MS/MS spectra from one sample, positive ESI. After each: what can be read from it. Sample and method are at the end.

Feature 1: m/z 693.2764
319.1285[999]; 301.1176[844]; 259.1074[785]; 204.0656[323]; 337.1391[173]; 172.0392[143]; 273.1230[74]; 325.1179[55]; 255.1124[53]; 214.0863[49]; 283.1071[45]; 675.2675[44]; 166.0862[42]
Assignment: C35H41N4O11+; most likely C35H40N4O11 as [M+H]+. No structure assigned. Retention 8.8 min.
Assigned peaks: 166.0862: C9H12NO2+; 172.0392: C10H6NO2+; 204.0656: C11H10NO3+; 214.0863: C13H12NO2+; 255.1124: C15H15N2O2+; 259.1074: C14H15N2O3+; 273.1230: C15H17N2O3+; 283.1071: C16H15N2O3+; 301.1176: C16H17N2O4+; 319.1285: C16H19N2O5+; 325.1179: C18H17N2O4+; 337.1391: C16H21N2O6+; 675.2675: C35H39N4O10+ (loss of H2O)

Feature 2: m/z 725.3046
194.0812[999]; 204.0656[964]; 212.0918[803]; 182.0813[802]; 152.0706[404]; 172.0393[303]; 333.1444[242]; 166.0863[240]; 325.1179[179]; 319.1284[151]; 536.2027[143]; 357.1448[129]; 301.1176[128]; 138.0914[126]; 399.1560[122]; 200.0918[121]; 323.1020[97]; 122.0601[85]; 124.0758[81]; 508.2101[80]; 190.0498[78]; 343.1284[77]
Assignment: Fragments with one fitting formula: 152.0706 C8H10NO2+, 138.0914 C8H12NO+, 124.0758 C7H10NO+, 122.0601 C7H8NO+. No formula scored well. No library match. Retention 8.8 min.

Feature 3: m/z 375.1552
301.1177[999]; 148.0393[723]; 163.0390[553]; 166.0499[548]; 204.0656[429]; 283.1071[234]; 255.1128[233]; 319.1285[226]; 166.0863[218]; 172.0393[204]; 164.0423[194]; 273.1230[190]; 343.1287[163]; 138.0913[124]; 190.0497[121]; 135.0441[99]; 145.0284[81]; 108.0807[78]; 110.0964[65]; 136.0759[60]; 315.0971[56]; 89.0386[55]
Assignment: C19H23N2O6+; most likely C19H22N2O6 as [M+H]+. No structure assigned. Retention 8.9 min.
Assigned peaks: 89.0386: C7H5+; 108.0807: C7H10N+; 110.0964: C7H12N+; 135.0441: C8H7O2+; 136.0759: C8H10NO+; 138.0913: C8H12NO+; 145.0284: C9H5O2+; 148.0393: C8H6NO2+; 163.0390: C9H7O3+; 166.0499: C8H8NO3+; 166.0863: C9H12NO2+; 172.0393: C10H6NO2+; 190.0497: C10H8NO3+; 204.0656: C11H10NO3+; 255.1128: C15H15N2O2+; 273.1230: C15H17N2O3+; 283.1071: C16H15N2O3+ (loss of C3H8O3); 301.1177: C16H17N2O4+ (loss of C3H6O2); 315.0971: C16H15N2O5+ (loss of C3H8O); 319.1285: C16H19N2O5+ (loss of C3H4O); 343.1287: C18H19N2O5+ (loss of CH4O)

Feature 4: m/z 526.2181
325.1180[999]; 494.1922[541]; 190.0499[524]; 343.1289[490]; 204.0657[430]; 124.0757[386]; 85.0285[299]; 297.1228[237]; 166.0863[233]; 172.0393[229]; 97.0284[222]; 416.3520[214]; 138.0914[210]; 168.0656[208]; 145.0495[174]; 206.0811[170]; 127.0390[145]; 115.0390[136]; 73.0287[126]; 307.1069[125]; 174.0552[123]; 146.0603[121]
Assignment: C27H32N3O8+; most likely C27H31N3O8 as [M+H]+. No structure assigned. Retention 8.9 min.
Assigned peaks: 73.0287: C3H5O2+; 85.0285: C4H5O2+; 97.0284: C5H5O2+; 115.0390: C5H7O3+; 124.0757: C7H10NO+; 127.0390: C6H7O3+; 138.0914: C8H12NO+; 145.0495: C6H9O4+; 146.0603: C9H8NO+; 166.0863: C9H12NO2+; 168.0656: C8H10NO3+; 172.0393: C10H6NO2+; 174.0552: C10H8NO2+; 190.0499: C10H8NO3+; 204.0657: C11H10NO3+; 206.0811: C11H12NO3+; 297.1228: C17H17N2O3+; 307.1069: C18H15N2O3+; 325.1180: C18H17N2O4+; 343.1289: C18H19N2O5+; 494.1922: C26H28N3O7+ (loss of CH4O)

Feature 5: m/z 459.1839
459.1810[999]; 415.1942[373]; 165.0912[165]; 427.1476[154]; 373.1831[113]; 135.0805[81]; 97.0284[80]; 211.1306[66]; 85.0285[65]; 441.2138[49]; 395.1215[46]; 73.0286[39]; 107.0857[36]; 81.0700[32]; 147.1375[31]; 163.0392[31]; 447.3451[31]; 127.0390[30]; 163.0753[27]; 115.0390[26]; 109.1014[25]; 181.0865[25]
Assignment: C19H32NaO11+; most likely C19H32O11 as [M+Na]+. No structure assigned. A better scan would help confirm this. Retention 8.9 min.
Assigned peaks: 73.0286: C3H5O2+; 81.0700: C6H9+; 85.0285: C4H5O2+; 97.0284: C5H5O2+; 107.0857: C8H11+; 109.1014: C8H13+; 115.0390: C5H7O3+; 127.0390: C6H7O3+; 135.0805: C9H11O+; 147.1375: C8H19O2+; 163.0392: C9H7O3+; 163.0753: C10H11O2+; 165.0912: C10H13O2+; 181.0865: C10H13O3+; 211.1306: C10H20NaO3+; 373.1831: C16H30NaO8+ (loss of C3H2O3); 415.1942: C18H32NaO9+ (loss of CO2); 459.1810: C19H32NaO11+ precursor

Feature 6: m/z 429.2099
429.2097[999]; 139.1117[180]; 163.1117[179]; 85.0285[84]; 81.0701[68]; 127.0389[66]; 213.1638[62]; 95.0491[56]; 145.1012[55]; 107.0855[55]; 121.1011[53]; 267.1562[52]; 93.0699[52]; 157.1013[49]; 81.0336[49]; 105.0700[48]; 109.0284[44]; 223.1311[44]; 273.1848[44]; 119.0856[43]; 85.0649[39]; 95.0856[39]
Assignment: Best ion formula, uncertain: C21H33O9+. A better scan would help confirm this. Retention 9.0 min.
Assigned peaks: 81.0336: C5H5O+; 81.0701: C6H9+; 85.0285: C4H5O2+; 85.0649: C5H9O+; 93.0699: C7H9+; 95.0491: C6H7O+; 95.0856: C7H11+; 105.0700: C8H9+; 107.0855: C8H11+; 109.0284: C6H5O2+; 119.0856: C9H11+; 121.1011: C9H13+; 127.0389: C6H7O3+; 139.1117: C9H15O+; 145.1012: C11H13+; 157.1013: C12H13+; 163.1117: C11H15O+; 213.1638: C16H21+; 273.1848: C18H25O2+; 429.2097: C21H33O9+ precursor

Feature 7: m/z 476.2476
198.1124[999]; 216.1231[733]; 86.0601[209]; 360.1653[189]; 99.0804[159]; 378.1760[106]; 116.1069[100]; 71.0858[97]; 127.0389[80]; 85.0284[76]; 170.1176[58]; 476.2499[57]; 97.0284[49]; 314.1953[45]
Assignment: Best ion formula, uncertain: C22H38NO10+. Retention 9.0 min.
Assigned peaks: 71.0858: C5H11+; 85.0284: C4H5O2+; 86.0601: C4H8NO+; 97.0284: C5H5O2+; 99.0804: C6H11O+; 116.1069: C6H14NO+; 127.0389: C6H7O3+; 170.1176: C9H16NO2+; 198.1124: C10H16NO3+; 216.1231: C10H18NO4+; 314.1953: C16H28NO5+; 360.1653: C16H26NO8+; 378.1760: C16H28NO9+ (loss of C6H10O); 476.2499: C22H38NO10+ precursor

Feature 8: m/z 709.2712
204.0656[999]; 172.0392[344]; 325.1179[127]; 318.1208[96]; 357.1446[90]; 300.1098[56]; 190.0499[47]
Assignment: Best ion formula, uncertain: C35H41N4O12+. Retention 9.0 min.
Structure candidates for C35H40N4O12 [M+H]+, most likely first: COC(=O)C1C(=O)c2c([nH]c(Cc3[nH]c(C=O)c(C)c3CCO)c2C)C1c1[nH]c(CC2NC(=O)C(C(O)CO)=C2C(=O)O)c(C)c1CCC(=O)O (in silico) 0.12; none of these 0.88
Assigned peaks: 172.0392: C10H6NO2+; 190.0499: C10H8NO3+; 204.0656: C11H10NO3+; 325.1179: C18H17N2O4+; 357.1446: C19H21N2O5+

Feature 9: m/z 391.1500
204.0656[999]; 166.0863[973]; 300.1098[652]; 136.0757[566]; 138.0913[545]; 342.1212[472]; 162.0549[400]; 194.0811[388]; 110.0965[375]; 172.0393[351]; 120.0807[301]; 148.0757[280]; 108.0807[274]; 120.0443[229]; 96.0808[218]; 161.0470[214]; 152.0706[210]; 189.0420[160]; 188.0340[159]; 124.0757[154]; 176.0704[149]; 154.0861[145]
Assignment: Ranked ion formulas (unconfirmed): C19H23N2O7+ 0.72. Top candidate: [M+H]+ of C19H22N2O7. If C19H23N2O7+: fragments: 204.0656 C11H10NO3+, 194.0811 C10H12NO3+, 188.0340 C10H6NO3+, 176.0704 C10H10NO2+, 172.0393 C10H6NO2+, 166.0863 C9H12NO2+, 162.0549 C9H8NO2+, 154.0861 C8H12NO2+, 152.0706 C8H10NO2+, 148.0757 C9H10NO+, 138.0913 C8H12NO+, 136.0757 C8H10NO+, 124.0757 C7H10NO+, 120.0807 C8H10N+, 120.0443 C7H6NO+, 110.0965 C7H12N+, 108.0807 C7H10N+, 96.0808 C6H10N+. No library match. Retention 9.0 min.

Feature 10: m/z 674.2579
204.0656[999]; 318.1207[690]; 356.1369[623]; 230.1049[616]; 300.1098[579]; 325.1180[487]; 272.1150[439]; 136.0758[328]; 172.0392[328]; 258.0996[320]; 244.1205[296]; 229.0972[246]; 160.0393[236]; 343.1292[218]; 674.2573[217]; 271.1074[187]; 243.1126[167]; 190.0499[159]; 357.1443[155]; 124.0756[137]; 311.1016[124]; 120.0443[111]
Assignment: Fragments with one fitting formula: 136.0758 C8H10NO+, 124.0756 C7H10NO+. Commonly read as 136.0758 (tyrosine immonium), though other structures fit. No formula scored well. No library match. Retention 9.1 min.

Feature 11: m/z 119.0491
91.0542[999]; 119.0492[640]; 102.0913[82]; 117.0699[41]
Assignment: Composition C8H7O+; not identified further. Retention 9.2 min.
Structure candidates, most likely first: Phenylacetic acid, O=C(O)Cc1ccccc1 as [M+H-H2O]+ 0.30; 4-ethenylidenecyclohexa-2,5-dien-1-one, C=C=C1C=CC(=O)C=C1 as [M+H]+ 0.04; none of these 0.66
Assigned peaks: 91.0542: C7H7+ (loss of CO); 119.0492: C8H7O+ precursor

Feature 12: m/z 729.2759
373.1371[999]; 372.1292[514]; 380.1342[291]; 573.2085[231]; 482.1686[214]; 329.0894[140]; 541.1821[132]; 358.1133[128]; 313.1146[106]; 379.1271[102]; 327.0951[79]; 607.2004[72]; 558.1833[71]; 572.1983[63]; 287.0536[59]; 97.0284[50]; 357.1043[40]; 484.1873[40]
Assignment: C36H42N4NaO11+; most likely C36H42N4O11 as [M+Na]+. No structure assigned. Another ion of the same compound would help confirm this. Retention 9.2 min.
Assigned peaks: 97.0284: C5H5O2+; 358.1133: C15H20NO9+; 372.1292: C16H22NO9+; 380.1342: C18H22NO8+; 558.1833: C28H29N3NaO8+; 572.1983: C29H31N3NaO8+

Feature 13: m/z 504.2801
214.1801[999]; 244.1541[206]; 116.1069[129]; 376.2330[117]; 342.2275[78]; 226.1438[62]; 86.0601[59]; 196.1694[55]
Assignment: Best ion formula, uncertain: C24H42NO10+. Retention 9.2 min.
Assigned peaks: 86.0601: C4H8NO+; 116.1069: C6H14NO+; 196.1694: C12H22NO+; 214.1801: C12H24NO2+; 226.1438: C12H20NO3+; 244.1541: C12H22NO4+; 342.2275: C18H32NO5+; 376.2330: C18H34NO7+

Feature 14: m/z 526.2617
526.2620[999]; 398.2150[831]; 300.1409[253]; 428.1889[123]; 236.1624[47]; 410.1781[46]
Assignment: Best ion formula, uncertain: C24H41NNaO10+. Another ion of the same compound would help confirm this. Retention 9.2 min.
Assigned peaks: 236.1624: C12H23NNaO2+; 300.1409: C12H23NNaO6+; 398.2150: C18H33NNaO7+; 410.1781: C18H29NNaO8+; 428.1889: C18H31NNaO9+ (loss of C6H10O); 526.2620: C24H41NNaO10+ precursor

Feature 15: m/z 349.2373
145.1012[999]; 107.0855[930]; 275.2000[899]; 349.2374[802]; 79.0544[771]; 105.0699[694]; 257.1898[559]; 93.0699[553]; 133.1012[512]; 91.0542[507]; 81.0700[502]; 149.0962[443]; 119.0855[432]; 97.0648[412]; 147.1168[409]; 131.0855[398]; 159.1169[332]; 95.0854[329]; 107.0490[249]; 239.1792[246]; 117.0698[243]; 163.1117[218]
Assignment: Tentatively the lipid MG 18:4;O (C21H34O5, [M+H-H2O]+). Retention 9.3 min.
Assigned peaks: 79.0544: C6H7+; 81.0700: C6H9+; 91.0542: C7H7+; 93.0699: C7H9+; 95.0854: C7H11+; 97.0648: C6H9O+; 105.0699: C8H9+; 107.0490: C7H7O+; 107.0855: C8H11+; 117.0698: C9H9+; 119.0855: C9H11+; 131.0855: C10H11+; 133.1012: C10H13+; 145.1012: C11H13+; 147.1168: C11H15+; 149.0962: C10H13O+; 159.1169: C12H15+; 163.1117: C11H15O+; 239.1792: C18H23+; 257.1898: C18H25O+ (loss of C3H8O3); 275.2000: C18H27O2+ (loss of C3H6O2); 349.2374: C21H33O4+ precursor

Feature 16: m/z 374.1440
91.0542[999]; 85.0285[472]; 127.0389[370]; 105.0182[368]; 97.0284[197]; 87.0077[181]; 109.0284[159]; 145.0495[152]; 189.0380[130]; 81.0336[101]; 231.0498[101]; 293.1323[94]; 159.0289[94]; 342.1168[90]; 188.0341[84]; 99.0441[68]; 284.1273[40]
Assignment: [M+NH4]+ of C16H20O9; a weak lead is O=C(O)CC(=O)OCC1OC(OCc2ccccc2)C(O)C(O)C1O or something close to it. Likely class: Organooxygen compounds. Retention 9.3 min.
Structure candidates for C16H20O9 [M+NH4]+, most likely first: O=C(O)CC(=O)OCC1OC(OCc2ccccc2)C(O)C(O)C1O 0.55; none of these 0.45
Assigned peaks: 81.0336: C5H5O+; 85.0285: C4H5O2+; 87.0077: C3H3O3+; 91.0542: C7H7+; 97.0284: C5H5O2+; 99.0441: C5H7O2+; 105.0182: C3H5O4+; 109.0284: C6H5O2+; 127.0389: C6H7O3+; 145.0495: C6H9O4+; 159.0289: C6H7O5+; 188.0341: C10H6NO3+; 231.0498: C9H11O7+; 342.1168: C15H20NO8+ (loss of CH4O)

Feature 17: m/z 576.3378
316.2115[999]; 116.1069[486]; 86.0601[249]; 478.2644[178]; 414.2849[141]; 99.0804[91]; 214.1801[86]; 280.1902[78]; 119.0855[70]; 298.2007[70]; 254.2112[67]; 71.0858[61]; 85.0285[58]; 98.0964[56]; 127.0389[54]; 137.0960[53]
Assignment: Best ion formula, uncertain: C28H50NO11+. Retention 9.4 min.
Assigned peaks: 71.0858: C5H11+; 85.0285: C4H5O2+; 86.0601: C4H8NO+; 98.0964: C6H12N+; 99.0804: C6H11O+; 116.1069: C6H14NO+; 119.0855: C9H11+; 127.0389: C6H7O3+; 137.0960: C9H13O+; 214.1801: C12H24NO2+; 254.2112: C15H28NO2+; 280.1902: C16H26NO3+; 298.2007: C16H28NO4+; 316.2115: C16H30NO5+; 414.2849: C22H40NO6+; 478.2644: C22H40NO10+ (loss of C6H10O)

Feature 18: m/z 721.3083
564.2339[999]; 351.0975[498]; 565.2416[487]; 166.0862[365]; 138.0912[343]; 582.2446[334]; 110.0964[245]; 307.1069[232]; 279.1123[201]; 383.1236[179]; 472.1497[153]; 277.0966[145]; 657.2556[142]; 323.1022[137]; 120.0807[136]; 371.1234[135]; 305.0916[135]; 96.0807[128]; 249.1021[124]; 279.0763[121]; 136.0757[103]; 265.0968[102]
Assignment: Fragments with one fitting formula: 138.0912 C8H12NO+, 136.0757 C8H10NO+, 120.0807 C8H10N+, 110.0964 C7H12N+, 96.0807 C6H10N+. No formula scored well. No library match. Retention 9.4 min.

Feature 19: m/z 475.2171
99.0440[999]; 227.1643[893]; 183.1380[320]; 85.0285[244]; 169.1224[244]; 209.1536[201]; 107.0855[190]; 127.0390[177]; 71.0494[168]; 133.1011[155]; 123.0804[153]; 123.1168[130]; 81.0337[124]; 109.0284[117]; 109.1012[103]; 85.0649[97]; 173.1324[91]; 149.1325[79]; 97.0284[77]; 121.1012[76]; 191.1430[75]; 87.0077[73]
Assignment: C22H35O11+; most likely C22H34O11 as [M+H]+. No structure assigned. Retention 9.4 min.
Assigned peaks: 71.0494: C4H7O+; 81.0337: C5H5O+; 85.0285: C4H5O2+; 85.0649: C5H9O+; 87.0077: C3H3O3+; 97.0284: C5H5O2+; 99.0440: C5H7O2+; 107.0855: C8H11+; 109.0284: C6H5O2+; 109.1012: C8H13+; 121.1012: C9H13+; 123.0804: C8H11O+; 123.1168: C9H15+; 127.0390: C6H7O3+; 133.1011: C10H13+; 149.1325: C11H17+; 169.1224: C10H17O2+; 173.1324: C13H17+; 183.1380: C11H19O2+; 191.1430: C13H19O+; 209.1536: C13H21O2+; 227.1643: C13H23O3+

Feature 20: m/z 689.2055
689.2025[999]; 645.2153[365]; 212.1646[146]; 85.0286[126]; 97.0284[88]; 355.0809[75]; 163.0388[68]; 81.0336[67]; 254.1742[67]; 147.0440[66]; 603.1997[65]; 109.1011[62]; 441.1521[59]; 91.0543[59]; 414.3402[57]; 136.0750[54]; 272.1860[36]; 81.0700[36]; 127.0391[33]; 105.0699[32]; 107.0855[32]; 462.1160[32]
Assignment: C31H38NaO16+; most likely C31H38O16 as [M+Na]+. No structure assigned. A better scan would help confirm this. Retention 9.4 min.
Assigned peaks: 81.0336: C5H5O+; 81.0700: C6H9+; 85.0286: C4H5O2+; 91.0543: C7H7+; 97.0284: C5H5O2+; 105.0699: C8H9+; 107.0855: C8H11+; 109.1011: C8H13+; 127.0391: C6H7O3+; 147.0440: C9H7O2+; 163.0388: C9H7O3+; 355.0809: C19H15O7+; 441.1521: C22H26NaO8+; 645.2153: C30H38NaO14+ (loss of CO2); 689.2025: C31H38NaO16+ precursor

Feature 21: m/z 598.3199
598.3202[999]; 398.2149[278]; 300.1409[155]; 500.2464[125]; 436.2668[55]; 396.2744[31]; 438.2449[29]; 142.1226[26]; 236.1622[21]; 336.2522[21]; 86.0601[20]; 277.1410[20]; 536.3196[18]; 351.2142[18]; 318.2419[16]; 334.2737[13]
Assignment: Best ion formula, uncertain: C28H49NNaO11+. Another ion of the same compound would help confirm this. Retention 9.4 min.
Assigned peaks: 86.0601: C4H8NO+; 142.1226: C8H16NO+; 236.1622: C12H23NNaO2+; 277.1410: C14H22NaO4+; 300.1409: C12H23NNaO6+; 334.2737: C21H36NO2+; 351.2142: C18H32NaO5+; 396.2744: C22H38NO5+; 398.2149: C18H33NNaO7+; 436.2668: C22H39NNaO6+; 438.2449: C21H37NNaO7+; 500.2464: C22H39NNaO10+ (loss of C6H10O); 536.3196: C27H47NNaO8+ (loss of CH2O3); 598.3202: C28H49NNaO11+ precursor

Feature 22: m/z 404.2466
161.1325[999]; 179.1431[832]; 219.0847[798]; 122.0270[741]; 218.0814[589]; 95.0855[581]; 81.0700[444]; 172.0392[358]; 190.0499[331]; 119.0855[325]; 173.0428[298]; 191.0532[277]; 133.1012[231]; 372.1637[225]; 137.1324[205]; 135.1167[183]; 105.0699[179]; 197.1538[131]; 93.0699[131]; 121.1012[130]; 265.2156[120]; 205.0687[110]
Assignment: C20H38NO5S+; most likely C20H37NO5S as [M+H]+. No structure assigned. Retention 9.5 min.
Assigned peaks: 81.0700: C6H9+; 93.0699: C7H9+; 95.0855: C7H11+; 105.0699: C8H9+; 119.0855: C9H11+; 121.1012: C9H13+; 122.0270: C3H8NO2S+; 133.1012: C10H13+; 135.1167: C10H15+; 137.1324: C10H17+; 161.1325: C12H17+; 173.0428: C11H9S+; 179.1431: C12H19O+; 191.0532: C11H11OS+; 197.1538: C12H21O2+; 205.0687: C12H13OS+; 219.0847: C13H15OS+; 265.2156: C17H29O2+

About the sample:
Sample origin: Solanum lycopersicum
MS platform: Q Exactive
Extract: methanol-water (1:1)
Material: Seedling
Time: 3 days post planting
Method: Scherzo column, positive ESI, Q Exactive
Study: Tomato Endophyte Positive Mode
